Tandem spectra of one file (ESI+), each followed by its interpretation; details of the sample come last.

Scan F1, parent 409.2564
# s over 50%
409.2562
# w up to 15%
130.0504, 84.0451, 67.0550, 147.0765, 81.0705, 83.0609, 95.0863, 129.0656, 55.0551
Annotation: Fragments with one fitting formula: 147.0765 C5H11N2O3+, 130.0504 C5H8NO3+, 129.0656 C5H9N2O2+, 83.0609 C4H7N2+. Collision energy 27.5.

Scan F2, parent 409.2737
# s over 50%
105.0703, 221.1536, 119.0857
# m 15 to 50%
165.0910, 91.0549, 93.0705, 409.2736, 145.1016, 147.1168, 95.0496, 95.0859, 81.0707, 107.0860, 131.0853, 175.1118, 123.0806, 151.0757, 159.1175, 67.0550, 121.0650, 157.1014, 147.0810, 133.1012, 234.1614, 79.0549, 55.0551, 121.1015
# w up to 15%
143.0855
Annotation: Ion C27H37O3+, likely [M+H]+ of C27H36O3; structure open. (p = 0.80). Collision energy 27.5.
Fragment ions: 409.2736 = precursor; 234.1614 = C15H22O2+•; 221.1536 = C14H21O2+; 175.1118 = C12H15O+; 165.0910 = C10H13O2+; 159.1175 = C12H15+; 157.1014 = C12H13+; 151.0757 = C9H11O2+; 147.1168 = C11H15+; 147.0810 = C10H11O+; 145.1016 = C11H13+; 143.0855 = C11H11+; 133.1012 = C10H13+; 131.0853 = C10H11+; 123.0806 = C8H11O+; 121.1015 = C9H13+; 121.0650 = C8H9O+; 119.0857 = C9H11+; 107.0860 = C8H11+; 105.0703 = C8H9+; 95.0859 = C7H11+; 95.0496 = C6H7O+; 93.0705 = C7H9+; 91.0549 = C7H7+; 81.0707 = C6H9+; 79.0549 = C6H7+; 67.0550 = C5H7+; 55.0551 = C4H7+
Chance of each structure for C27H36O3 [M+H]+: Apo-10'-violaxanthal, CC(C=CC=O)=CC=CC=C(C)C=CC=C(C)C=CC12OC1(C)CC(O)CC2(C)C, p=23%; CC(C=CC=O)=CC=CC=C(C)C=CC=C(C)C1C=C2C(C)(C)CC(O)CC2(C)O1 (in silico), p=5%; CC(=O)CCCC(C)(C)C(=O)C=CC(C)=CC=CC(C)=CC=CC=C(C)C=CC=O, p=3%; not listed, p=69%

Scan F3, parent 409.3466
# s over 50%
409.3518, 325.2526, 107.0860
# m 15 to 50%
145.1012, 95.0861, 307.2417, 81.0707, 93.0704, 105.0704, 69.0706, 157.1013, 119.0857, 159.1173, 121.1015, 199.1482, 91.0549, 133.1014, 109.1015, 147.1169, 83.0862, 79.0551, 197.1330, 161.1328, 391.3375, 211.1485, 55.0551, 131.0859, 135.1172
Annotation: Candidate ion formulas, none certain: C29H45O+, score 0.93. If C29H45O+: assigned ions: 391.3375 C29H43+, 325.2526 C23H33O+, 307.2417 C23H31+, 211.1485 C16H19+, 199.1482 C15H19+, 197.1330 C15H17+, 161.1328 C12H17+, 159.1173 C12H15+, 157.1013 C12H13+, 147.1169 C11H15+, 145.1012 C11H13+, 135.1172 C10H15+, 133.1014 C10H13+, 131.0859 C10H11+, 121.1015 C9H13+, 119.0857 C9H11+, 109.1015 C8H13+, 107.0860 C8H11+, 105.0704 C8H9+, 95.0861 C7H11+, 93.0704 C7H9+, 91.0549 C7H7+, 83.0862 C6H11+, 81.0707 C6H9+, 79.0551 C6H7+, 69.0706 C5H9+, 55.0551 C4H7+. Mass differences fit H2O to 391.3375. Collision energy 27.5.

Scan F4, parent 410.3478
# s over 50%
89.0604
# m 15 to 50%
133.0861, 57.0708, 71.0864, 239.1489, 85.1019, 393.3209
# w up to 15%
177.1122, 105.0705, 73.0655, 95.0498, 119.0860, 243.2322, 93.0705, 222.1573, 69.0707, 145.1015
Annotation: [M+NH4]+ of C21H44O6; a weak lead is 2-[2-[2-[2-(2-undecoxyethoxy)ethoxy]ethoxy]ethoxy]ethanol, CCCCCCCCCCCOCCOCCOCCOCCOCCO or something close to it. Likely class: Organooxygen compounds. (p = 0.55). Collision energy 27.5.
Fragment ions: 393.3209 = C21H45O6+ (NH3 lost); 239.1489 = C10H23O6+; 145.1015 = C11H13+; 119.0860 = C9H11+; 105.0705 = C8H9+; 95.0498 = C6H7O+; 93.0705 = C7H9+; 85.1019 = C6H13+; 73.0655 = C4H9O+; 71.0864 = C5H11+; 69.0707 = C5H9+; 57.0708 = C4H9+
Chance of each structure for C21H44O6 [M+NH4]+: 2-[2-[2-[2-(2-undecoxyethoxy)ethoxy]ethoxy]ethoxy]ethanol, CCCCCCCCCCCOCCOCCOCCOCCOCCO, p=55%; CC(C)CCCCCCCCOCCOCCOCCOCCOCCO, p=6%; CCCCCCCC(C)CCOCCOCCOCCOCCOCCO, p=5%; CCC(C)CCCCCCCOCCOCCOCCOCCOCCO, p=5%; not listed, p=29%

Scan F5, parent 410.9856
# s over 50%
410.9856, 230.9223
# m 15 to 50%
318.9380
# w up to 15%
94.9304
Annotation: Likely inorganic or metal-containing ion. (p = 0.80). Collision energy 27.5.

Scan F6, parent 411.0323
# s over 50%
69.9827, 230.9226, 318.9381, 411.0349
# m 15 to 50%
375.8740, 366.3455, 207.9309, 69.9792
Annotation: Likely inorganic or metal-containing ion. (p = 0.65). Collision energy 27.5.

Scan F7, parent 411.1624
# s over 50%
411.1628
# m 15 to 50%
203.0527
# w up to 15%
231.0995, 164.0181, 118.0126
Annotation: Mass differences fit C6H12O6 to 231.0995. Collision energy 27.5.

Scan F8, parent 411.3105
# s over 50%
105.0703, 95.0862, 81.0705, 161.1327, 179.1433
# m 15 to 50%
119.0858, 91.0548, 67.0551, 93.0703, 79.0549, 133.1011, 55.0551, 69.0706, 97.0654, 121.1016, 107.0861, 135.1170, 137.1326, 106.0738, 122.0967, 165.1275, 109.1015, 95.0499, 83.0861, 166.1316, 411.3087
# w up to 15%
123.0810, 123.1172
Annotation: Ion C24H43O5+, likely [M+H]+ of C24H42O5; structure open. (p = 0.75). Collision energy 27.5.
Fragment ions: 411.3087 = precursor; 179.1433 = C12H19O+; 165.1275 = C11H17O+; 161.1327 = C12H17+; 137.1326 = C10H17+; 135.1170 = C10H15+; 133.1011 = C10H13+; 123.1172 = C9H15+; 123.0810 = C8H11O+; 121.1016 = C9H13+; 119.0858 = C9H11+; 109.1015 = C8H13+; 107.0861 = C8H11+; 105.0703 = C8H9+; 97.0654 = C6H9O+; 95.0862 = C7H11+; 95.0499 = C6H7O+; 93.0703 = C7H9+; 91.0548 = C7H7+; 83.0861 = C6H11+; 81.0705 = C6H9+; 79.0549 = C6H7+; 69.0706 = C5H9+; 67.0551 = C5H7+; 55.0551 = C4H7+

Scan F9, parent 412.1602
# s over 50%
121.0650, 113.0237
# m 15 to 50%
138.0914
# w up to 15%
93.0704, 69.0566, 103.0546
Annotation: Ion C19H26NO9+, likely [M+H]+ of C19H25NO9; structure open. (p = 0.77). Collision energy 27.5.
Fragment ions: 138.0914 = C8H12NO+; 121.0650 = C8H9O+; 113.0237 = C5H5O3+; 103.0546 = C8H7+; 93.0704 = C7H9+

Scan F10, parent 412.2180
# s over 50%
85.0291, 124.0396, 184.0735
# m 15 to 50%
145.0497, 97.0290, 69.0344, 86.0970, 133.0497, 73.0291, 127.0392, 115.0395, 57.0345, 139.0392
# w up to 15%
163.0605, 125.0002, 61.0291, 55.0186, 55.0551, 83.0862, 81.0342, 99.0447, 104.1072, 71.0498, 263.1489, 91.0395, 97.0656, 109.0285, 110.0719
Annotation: Fragments with one fitting formula: 163.0605 C6H11O5+, 145.0497 C6H9O4+, 139.0392 C7H7O3+, 133.0497 C5H9O4+, 127.0392 C6H7O3+, 124.0396 C6H6NO2+, 115.0395 C5H7O3+, 109.0285 C6H5O2+, 104.1072 C5H14NO+, 97.0290 C5H5O2+, 91.0395 C3H7O3+, 86.0970 C5H12N+. Collision energy 27.5.

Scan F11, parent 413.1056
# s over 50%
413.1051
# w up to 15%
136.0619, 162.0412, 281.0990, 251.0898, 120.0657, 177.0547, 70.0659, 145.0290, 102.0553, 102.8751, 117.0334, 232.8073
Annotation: Candidate ion formulas, none certain: C14H17N6O9+, score 0.56. If right, neutral C14H16N6O9, [M+H]+. If C14H17N6O9+: main product ions: 251.0898 C9H11N6O3+, 177.0547 C10H9O3+, 162.0412 C6H4N5O+, 145.0290 C9H5O2+, 136.0619 C5H6N5+, 120.0657 C4H10NO3+, 117.0334 C8H5O+, 102.0553 C4H8NO2+, 70.0659 C4H8N+. Collision energy 27.5.

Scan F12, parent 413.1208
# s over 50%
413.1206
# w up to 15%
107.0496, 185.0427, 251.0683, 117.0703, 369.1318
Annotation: Ion C20H22NaO8+, likely [M+Na]+ of C20H22O8; structure open. (p = 0.74). Collision energy 27.5.
Fragment ions: 413.1206 = precursor; 369.1318 = C19H22NaO6+ (CO2 lost); 251.0683 = C14H12NaO3+; 185.0427 = C6H10NaO5+; 117.0703 = C9H9+; 107.0496 = C7H7O+
Chance of each structure for C20H22O8 [M+Na]+: COC(=O)c1cccc(-c2ccc(OC3OC(CO)C(O)C(O)C3O)cc2)c1, p=14%; populin, O=C(OCC1OC(Oc2ccccc2CO)C(O)C(O)C1O)c1ccccc1, p=4%; not listed, p=82%

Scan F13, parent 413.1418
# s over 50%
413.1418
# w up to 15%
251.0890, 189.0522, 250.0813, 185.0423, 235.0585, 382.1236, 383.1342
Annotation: [M+Na]+ of C17H26O10; a weak lead is COc1cc(CC(O)CO)cc(OC)c1OC1OC(CO)C(O)C(O)C1O or something close to it. (p = 0.63). Collision energy 27.5.
Fragment ions: 413.1418 = precursor; 251.0890 = C11H16NaO5+; 250.0813 = C11H15NaO5+•; 235.0585 = C10H12NaO5+; 189.0522 = C9H10NaO3+; 185.0423 = C6H10NaO5+
Chance of each structure for C17H26O10 [M+Na]+: COc1cc(CC(O)CO)cc(OC)c1OC1OC(CO)C(O)C(O)C1O, p=63%; not listed, p=37%

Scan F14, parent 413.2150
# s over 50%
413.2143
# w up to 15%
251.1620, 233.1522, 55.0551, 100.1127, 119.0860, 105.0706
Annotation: Tentative composition C19H34NaO8+. (p = 0.73). Collision energy 27.5.
Fragment ions: 413.2143 = precursor; 251.1620 = C13H24NaO3+; 233.1522 = C13H22NaO2+; 119.0860 = C9H11+; 105.0706 = C8H9+; 55.0551 = C4H7+
Chance of each structure for C19H34O8 [M+Na]+: CC1CC(O)CC(C)(C)C1CCC(=O)COC1OC(CO)C(O)C(O)C1O, p=12%; not listed, p=88%

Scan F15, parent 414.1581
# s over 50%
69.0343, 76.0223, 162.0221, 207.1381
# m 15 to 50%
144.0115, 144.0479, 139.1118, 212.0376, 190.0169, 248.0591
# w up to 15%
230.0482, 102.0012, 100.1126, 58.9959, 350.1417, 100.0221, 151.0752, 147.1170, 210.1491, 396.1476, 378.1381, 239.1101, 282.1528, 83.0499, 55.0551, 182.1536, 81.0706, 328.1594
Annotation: Tentative composition C19H28NO7S+. (p = 0.59). Collision energy 27.5.
Fragment ions: 396.1476 = C19H26NO6S+ (H2O lost); 378.1381 = C19H24NO5S+ (2 H2O lost); 350.1417 = C18H24NO4S+ (CH2O2 + H2O lost); 282.1528 = C15H24NO2S+; 248.0591 = C9H14NO5S+; 239.1101 = C13H19O2S+; 230.0482 = C9H12NO4S+; 212.0376 = C9H10NO3S+; 210.1491 = C12H20NO2+; 207.1381 = C13H19O2+; 190.0169 = C6H8NO4S+; 182.1536 = C11H20NO+; 162.0221 = C5H8NO3S+; 151.0752 = C9H11O2+; 147.1170 = C11H15+; 144.0479 = C6H10NOS+; 144.0115 = C5H6NO2S+; 139.1118 = C9H15O+; 102.0012 = C3H4NOS+; 100.1126 = C6H14N+; 100.0221 = C4H6NS+; 83.0499 = C5H7O+; 81.0706 = C6H9+; 76.0223 = C2H6NS+; 69.0343 = C4H5O+; 58.9959 = C2H3S+; 55.0551 = C4H7+

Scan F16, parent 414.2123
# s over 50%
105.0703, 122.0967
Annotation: Candidate ion formulas, none certain: C20H32NO8+, score 0.78. Fragments with one fitting formula: 122.0967 C8H12N+, 105.0703 C8H9+. Collision energy 27.5.

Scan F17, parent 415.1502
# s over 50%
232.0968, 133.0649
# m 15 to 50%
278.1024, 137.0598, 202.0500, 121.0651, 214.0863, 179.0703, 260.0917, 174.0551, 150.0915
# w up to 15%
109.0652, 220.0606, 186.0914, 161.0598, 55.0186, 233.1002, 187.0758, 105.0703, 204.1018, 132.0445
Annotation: Candidate ion formulas, none certain: C21H23N2O7+, score 0.79. If right, neutral C21H22N2O7, [M+H]+. If C21H23N2O7+: main product ions: 278.1024 C14H16NO5+, 260.0917 C14H14NO4+, 232.0968 C13H14NO3+, 220.0606 C11H10NO4+, 214.0863 C13H12NO2+, 204.1018 C12H14NO2+, 202.0500 C11H8NO3+, 187.0758 C12H11O2+, 186.0914 C12H12NO+, 179.0703 C10H11O3+, 174.0551 C10H8NO2+, 161.0598 C10H9O2+, 150.0915 C9H12NO+, 137.0598 C8H9O2+, 133.0649 C9H9O+, 132.0445 C8H6NO+, 121.0651 C8H9O+, 109.0652 C7H9O+, 105.0703 C8H9+, 55.0186 C3H3O+. Collision energy 27.5.

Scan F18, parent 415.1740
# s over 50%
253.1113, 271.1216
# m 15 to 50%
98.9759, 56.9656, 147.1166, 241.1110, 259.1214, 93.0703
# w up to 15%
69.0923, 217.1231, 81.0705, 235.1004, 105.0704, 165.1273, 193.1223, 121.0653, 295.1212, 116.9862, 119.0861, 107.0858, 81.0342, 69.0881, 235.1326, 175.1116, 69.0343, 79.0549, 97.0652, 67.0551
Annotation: Fragments with one fitting formula: 165.1273 C11H17O+, 147.1166 C11H15+, 121.0653 C8H9O+, 119.0861 C9H11+, 107.0858 C8H11+, 105.0704 C8H9+, 97.0652 C6H9O+, 93.0703 C7H9+, 81.0705 C6H9+. Collision energy 27.5.

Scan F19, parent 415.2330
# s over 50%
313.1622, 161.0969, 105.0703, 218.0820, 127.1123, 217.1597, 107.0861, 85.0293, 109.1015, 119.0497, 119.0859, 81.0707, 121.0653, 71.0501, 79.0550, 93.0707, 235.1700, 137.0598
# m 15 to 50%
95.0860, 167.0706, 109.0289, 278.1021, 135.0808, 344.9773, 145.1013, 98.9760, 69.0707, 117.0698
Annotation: Tentative composition C21H35O8+. (p = 0.65). Collision energy 27.5.
Fragment ions: 235.1700 = C15H23O2+; 217.1597 = C15H21O+; 167.0706 = C9H11O3+; 161.0969 = C11H13O+; 145.1013 = C11H13+; 137.0598 = C8H9O2+; 135.0808 = C9H11O+; 127.1123 = C8H15O+; 121.0653 = C8H9O+; 119.0859 = C9H11+; 119.0497 = C8H7O+; 117.0698 = C9H9+; 109.1015 = C8H13+; 109.0289 = C6H5O2+; 107.0861 = C8H11+; 105.0703 = C8H9+; 95.0860 = C7H11+; 93.0707 = C7H9+; 85.0293 = C4H5O2+; 81.0707 = C6H9+; 79.0550 = C6H7+; 71.0501 = C4H7O+; 69.0707 = C5H9+
Chance of each structure for C21H34O8 [M+H]+: Dendromoniliside a, CC(C)(O)C1CC(OC2OC(CO)C(O)C(O)C2O)C2(C)C3CCC2(C)C(=O)C13, p=20%; CC1=CC(=O)C(C(C)(O)CCC=C(C)COC2OC(CO)C(O)C(O)C2O)CC1, p=5%; CC1=C2CC(C(C)(C)O)CCC2(C)C(OC2OC(CO)C(O)C(O)C2O)CC1=O, p=5%; not listed, p=70%

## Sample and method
Study organism: Persicaria chinensis
Acquired on: Q Exactive
Study: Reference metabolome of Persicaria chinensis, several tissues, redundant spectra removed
